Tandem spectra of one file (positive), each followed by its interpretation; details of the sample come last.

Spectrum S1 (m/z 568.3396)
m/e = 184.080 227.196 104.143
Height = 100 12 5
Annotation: Ion formula C30H51NO7P+; adduct and structure open. This scan alone may not settle the call. tR 15.0 min.

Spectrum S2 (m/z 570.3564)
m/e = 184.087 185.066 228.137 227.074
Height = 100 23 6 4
assignment = [C13H12O+•] - [C15H18NO+] -
Annotation: Ion formula C30H53NO7P+; adduct and structure open. Class: Glycerophospholipids. This scan alone may not settle the call. (p = 0.92). tR 15.0 min.

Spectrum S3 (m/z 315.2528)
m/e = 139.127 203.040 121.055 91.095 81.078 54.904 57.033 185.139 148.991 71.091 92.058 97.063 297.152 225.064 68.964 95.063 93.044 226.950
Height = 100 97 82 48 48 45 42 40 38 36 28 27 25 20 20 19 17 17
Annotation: Tentative composition C18H35O4+. This scan alone may not settle the call. Much of the strong signal is not assigned to this ion. tR 15.0 min.

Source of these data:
Species: Homo sapiens
Mass spectrometer: Orbitrap Eclipse
Preparation in this study: NIST SRM 1950 plasma lipid extract, capillary nanoLC, nanoelectrospray, Orbitrap Eclipse; data-dependent MS/MS acquired in Orbitrap or linear ion trap.
Study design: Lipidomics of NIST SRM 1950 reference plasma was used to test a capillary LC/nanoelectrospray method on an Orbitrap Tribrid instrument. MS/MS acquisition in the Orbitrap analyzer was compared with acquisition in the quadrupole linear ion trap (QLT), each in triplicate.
Material: plasma (NIST SRM 1950 reference material)
Method: MS/MS in quadrupole linear ion trap
Data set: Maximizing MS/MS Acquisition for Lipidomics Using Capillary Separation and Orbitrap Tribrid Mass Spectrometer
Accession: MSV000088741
